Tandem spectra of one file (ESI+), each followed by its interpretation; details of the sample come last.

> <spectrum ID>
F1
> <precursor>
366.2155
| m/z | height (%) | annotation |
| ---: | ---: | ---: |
| 86.103 | 11 |  |
| 95.066 | 5 |  |
| 110.077 | 100 |  |
| 111.077 | 5 |  |
| 120.086 | 6 |  |
| 138.070 | 9 |  |
| 147.114 | 5 | C6H15N2O2+ |
| 156.081 | 14 | C11H10N+ |
| 166.065 | 62 | C12H8N+ |
| 170.050 | 4 |  |
| 176.071 | 20 | C10H10NO2+ |
| 178.138 | 20 |  |
| 190.136 | 8 |  |
| 191.082 | 15 | C10H11N2O2+ |
| 223.159 | 20 |  |
| 224.163 | 4 |  |
| 234.128 | 29 |  |
| 235.124 | 26 | C16H15N2+ |
| 251.155 | 34 |  |
| 252.157 | 4 |  |
| 253.132 | 8 |  |
| 269.112 | 6 |  |
Call: Likely formula C17H27N5O4 ([M+H]+, ion C17H28N5O4+). This scan alone may not settle the call. Estimated probability 0.91. tR 34 s.
Structure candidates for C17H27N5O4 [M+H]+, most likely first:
- CC(C)CC(N)C(=O)NC(Cc1cnc[nH]1)C(=O)N1CCCC1C(=O)O 0.42
- CCC(C)C(N)C(=O)NC(Cc1cnc[nH]1)C(=O)N1CCCC1C(=O)O 0.10
- none of these 0.48

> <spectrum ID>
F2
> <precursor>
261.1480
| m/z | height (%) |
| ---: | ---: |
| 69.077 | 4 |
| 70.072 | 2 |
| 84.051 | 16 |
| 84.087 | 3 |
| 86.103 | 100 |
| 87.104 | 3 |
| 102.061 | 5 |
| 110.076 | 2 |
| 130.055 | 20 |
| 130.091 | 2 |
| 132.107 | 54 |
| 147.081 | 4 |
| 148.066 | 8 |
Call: Ion formula probably C11H21N2O5+. The call may need more than this one scan. Some main peaks are unassigned, so the spectrum may be mixed. tR 44 s.

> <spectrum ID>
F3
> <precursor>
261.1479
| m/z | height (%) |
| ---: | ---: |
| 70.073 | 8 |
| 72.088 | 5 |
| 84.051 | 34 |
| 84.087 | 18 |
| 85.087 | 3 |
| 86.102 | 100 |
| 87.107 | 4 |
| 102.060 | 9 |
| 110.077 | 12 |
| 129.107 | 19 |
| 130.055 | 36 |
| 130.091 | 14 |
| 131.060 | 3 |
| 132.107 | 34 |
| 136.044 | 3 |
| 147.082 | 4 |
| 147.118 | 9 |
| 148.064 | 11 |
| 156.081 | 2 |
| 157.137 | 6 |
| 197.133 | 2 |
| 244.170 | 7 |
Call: Ion formula probably C11H21N2O5+. The call may need more than this one scan. Some main peaks are unassigned, so the spectrum may be mixed. tR 30 s.

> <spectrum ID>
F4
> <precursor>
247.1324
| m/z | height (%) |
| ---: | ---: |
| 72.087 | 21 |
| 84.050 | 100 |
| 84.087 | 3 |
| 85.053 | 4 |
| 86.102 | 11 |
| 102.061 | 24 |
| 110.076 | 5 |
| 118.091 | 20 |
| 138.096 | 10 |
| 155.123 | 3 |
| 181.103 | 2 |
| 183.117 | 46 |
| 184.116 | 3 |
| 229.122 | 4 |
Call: Ion formula probably C15H19O3+. The call may need more than this one scan. Some main peaks are unassigned, so the spectrum may be mixed. tR 43 s.

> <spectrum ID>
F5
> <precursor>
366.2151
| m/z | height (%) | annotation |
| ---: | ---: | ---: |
| 86.103 | 9 |  |
| 95.066 | 4 |  |
| 110.076 | 100 |  |
| 111.079 | 7 |  |
| 116.076 | 6 |  |
| 120.087 | 8 |  |
| 138.070 | 16 |  |
| 156.082 | 18 | C11H10N+ |
| 166.066 | 68 | C12H8N+ |
| 167.069 | 7 |  |
| 176.070 | 26 |  |
| 178.139 | 18 |  |
| 190.140 | 6 |  |
| 191.080 | 13 |  |
| 219.082 | 7 |  |
| 223.161 | 27 |  |
| 234.128 | 39 |  |
| 235.122 | 28 |  |
| 251.154 | 42 |  |
| 252.156 | 4 |  |
| 253.134 | 16 | C16H17N2O+ |
| 269.116 | 8 |  |
Call: Likely formula C17H27N5O4 ([M+H]+, ion C17H28N5O4+). This scan alone may not settle the call. Estimated probability 0.91. tR 35 s.
Structure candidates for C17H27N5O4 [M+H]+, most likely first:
- CC(C)CC(N)C(=O)NC(Cc1cnc[nH]1)C(=O)N1CCCC1C(=O)O 0.42
- CCC(C)C(N)C(=O)NC(Cc1cnc[nH]1)C(=O)N1CCCC1C(=O)O 0.10
- none of these 0.48

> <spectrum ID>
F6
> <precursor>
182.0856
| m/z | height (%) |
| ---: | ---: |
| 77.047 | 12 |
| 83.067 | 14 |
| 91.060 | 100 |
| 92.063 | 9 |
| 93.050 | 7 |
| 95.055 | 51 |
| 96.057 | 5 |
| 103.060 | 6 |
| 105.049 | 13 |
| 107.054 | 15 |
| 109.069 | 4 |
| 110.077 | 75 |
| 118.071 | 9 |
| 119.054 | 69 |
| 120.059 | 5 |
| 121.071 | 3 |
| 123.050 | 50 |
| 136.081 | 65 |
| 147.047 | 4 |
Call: Precursor loses CH2O2 to 136.081, C2H5NO2 to 107.054. tR 35 s.

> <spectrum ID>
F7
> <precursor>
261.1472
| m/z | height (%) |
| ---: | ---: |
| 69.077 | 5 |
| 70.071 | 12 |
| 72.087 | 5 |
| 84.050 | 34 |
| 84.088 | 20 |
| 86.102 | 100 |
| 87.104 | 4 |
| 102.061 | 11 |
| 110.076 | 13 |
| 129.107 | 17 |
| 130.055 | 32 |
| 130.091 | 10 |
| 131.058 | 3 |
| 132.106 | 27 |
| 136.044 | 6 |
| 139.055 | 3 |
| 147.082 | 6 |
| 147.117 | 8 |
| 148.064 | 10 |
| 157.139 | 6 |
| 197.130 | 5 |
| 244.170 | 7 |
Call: Ion formula probably C11H21N2O5+. The call may need more than this one scan. Some main peaks are unassigned, so the spectrum may be mixed. tR 29 s.

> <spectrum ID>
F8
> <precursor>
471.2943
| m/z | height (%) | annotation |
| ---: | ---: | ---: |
| 70.072 | 5 |  |
| 84.087 | 4 |  |
| 129.107 | 17 |  |
| 130.055 | 7 |  |
| 147.081 | 31 | C10H11O+ |
| 183.153 | 2 |  |
| 227.107 | 8 | C15H15O2+ |
| 244.133 | 100 | C15H18NO2+ |
| 245.135 | 14 |  |
| 343.199 | 2 |  |
| 471.294 | 6 | precursor |
Call: Ion formula probably C21H39N6O6+. Estimated probability 0.80. tR 48 s.

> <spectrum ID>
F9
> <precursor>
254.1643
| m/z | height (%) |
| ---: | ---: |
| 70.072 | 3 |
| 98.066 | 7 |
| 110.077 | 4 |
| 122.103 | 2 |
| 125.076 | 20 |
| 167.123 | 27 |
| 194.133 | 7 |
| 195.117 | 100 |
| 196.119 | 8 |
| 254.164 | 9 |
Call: Ion formula probably C11H20N5O2+. This scan alone may not settle the call. Some main peaks are unassigned, so the spectrum may be mixed. tR 29 s.

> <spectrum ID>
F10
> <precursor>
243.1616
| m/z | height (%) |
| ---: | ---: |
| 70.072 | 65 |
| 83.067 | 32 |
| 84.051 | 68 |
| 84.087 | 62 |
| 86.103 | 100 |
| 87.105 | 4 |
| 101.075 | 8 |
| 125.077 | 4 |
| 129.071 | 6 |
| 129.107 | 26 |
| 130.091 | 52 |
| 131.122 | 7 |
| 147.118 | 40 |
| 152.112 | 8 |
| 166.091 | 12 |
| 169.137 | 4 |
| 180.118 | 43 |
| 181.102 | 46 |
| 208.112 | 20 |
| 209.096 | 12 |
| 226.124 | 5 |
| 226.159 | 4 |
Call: Ion formula probably C13H23O4+. The call may need more than this one scan. Some main peaks are unassigned, so the spectrum may be mixed. tR 47 s.

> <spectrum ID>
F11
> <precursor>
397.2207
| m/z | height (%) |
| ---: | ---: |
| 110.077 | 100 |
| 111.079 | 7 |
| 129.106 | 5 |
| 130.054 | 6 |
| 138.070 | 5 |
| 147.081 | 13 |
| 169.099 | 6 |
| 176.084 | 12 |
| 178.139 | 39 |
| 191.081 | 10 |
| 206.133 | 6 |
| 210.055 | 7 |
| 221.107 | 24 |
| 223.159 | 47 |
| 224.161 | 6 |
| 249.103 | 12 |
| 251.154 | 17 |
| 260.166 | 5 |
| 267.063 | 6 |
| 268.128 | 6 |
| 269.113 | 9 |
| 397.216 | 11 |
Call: Ion formula probably C17H29N6O5+. tR 38 s.

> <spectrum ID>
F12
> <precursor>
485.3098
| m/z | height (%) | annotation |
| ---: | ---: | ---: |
| 86.103 | 24 |  |
| 129.107 | 11 |  |
| 130.092 | 11 |  |
| 131.123 | 18 |  |
| 147.117 | 20 | C11H15+ |
| 169.100 | 7 | C13H13+ |
| 176.070 | 13 | C10H10NO2+ |
| 191.082 | 13 | C10H11N2O2+ |
| 208.101 | 6 |  |
| 225.126 | 7 |  |
| 226.159 | 11 | C16H20N+ |
| 242.154 | 16 | C16H20NO+ |
| 244.169 | 100 | C16H22NO+ |
| 245.115 | 11 |  |
| 245.171 | 15 |  |
| 283.129 | 6 | C13H19N2O5+ |
| 354.215 | 7 |  |
| 355.200 | 17 |  |
| 356.141 | 8 |  |
| 393.205 | 5 |  |
| 420.224 | 12 |  |
| 485.310 | 14 | precursor |
Call: Likely formula C22H40N6O6 ([M+H]+, ion C22H41N6O6+). Estimated probability 0.75. tR 39 s.

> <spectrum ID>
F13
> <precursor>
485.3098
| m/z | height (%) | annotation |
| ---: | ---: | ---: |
| 70.073 | 8 |  |
| 86.102 | 14 |  |
| 129.107 | 10 |  |
| 130.092 | 7 |  |
| 131.123 | 20 |  |
| 147.117 | 21 | C11H15+ |
| 164.934 | 5 |  |
| 176.070 | 15 |  |
| 181.102 | 6 | C14H13+ |
| 191.081 | 21 | C10H11N2O2+ |
| 225.128 | 6 | C16H17O+ |
| 226.159 | 10 | C16H20N+ |
| 242.153 | 15 | C16H20NO+ |
| 244.169 | 100 | C16H22NO+ |
| 245.117 | 8 |  |
| 245.173 | 14 |  |
| 354.215 | 7 |  |
| 355.203 | 10 |  |
| 356.143 | 9 |  |
| 393.204 | 6 |  |
| 420.222 | 12 |  |
| 485.310 | 20 | precursor |
Call: Likely formula C22H40N6O6 ([M+H]+, ion C22H41N6O6+). Estimated probability 0.74. tR 37 s.

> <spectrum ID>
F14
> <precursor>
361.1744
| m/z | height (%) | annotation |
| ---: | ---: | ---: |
| 72.088 | 60 |  |
| 86.102 | 43 |  |
| 127.093 | 31 |  |
| 130.055 | 42 |  |
| 132.107 | 47 |  |
| 133.066 | 25 | C9H9O+ |
| 136.044 | 62 |  |
| 141.106 | 16 |  |
| 142.091 | 41 |  |
| 148.065 | 45 |  |
| 164.039 | 34 |  |
| 169.101 | 51 |  |
| 182.049 | 34 |  |
| 185.060 | 78 | C12H9O2+ |
| 186.127 | 22 | C13H16N+ |
| 187.112 | 100 |  |
| 197.096 | 20 |  |
| 203.071 | 77 | C12H11O3+ |
| 214.124 | 20 |  |
| 228.054 | 93 |  |
| 245.080 | 54 |  |
| 262.107 | 41 |  |
Call: Ion formula probably C14H25N4O7+. Estimated probability 0.54. tR 47 s.
Structure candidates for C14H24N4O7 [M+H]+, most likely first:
- Val-Asn-Glu, CC(C)C(N)C(=O)NC(CC(N)=O)C(=O)NC(CCC(=O)O)C(=O)O 0.28
- none of these 0.72

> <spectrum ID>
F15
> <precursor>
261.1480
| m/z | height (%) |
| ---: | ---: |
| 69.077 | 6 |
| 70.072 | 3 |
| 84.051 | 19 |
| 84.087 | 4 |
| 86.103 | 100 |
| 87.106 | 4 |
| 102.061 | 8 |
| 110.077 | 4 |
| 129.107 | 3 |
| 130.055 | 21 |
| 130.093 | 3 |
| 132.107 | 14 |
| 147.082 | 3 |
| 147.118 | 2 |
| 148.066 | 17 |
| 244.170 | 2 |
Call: Ion formula probably C11H21N2O5+. The call may need more than this one scan. Some main peaks are unassigned, so the spectrum may be mixed. tR 46 s.

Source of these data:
Organism or sample type: Staphylococcus aureus
MS platform: maXis
Preparation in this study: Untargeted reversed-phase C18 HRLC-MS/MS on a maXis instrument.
Method: RP-C18 untargeted LC-MS/MS, maXis
Medium: RPMI
Study: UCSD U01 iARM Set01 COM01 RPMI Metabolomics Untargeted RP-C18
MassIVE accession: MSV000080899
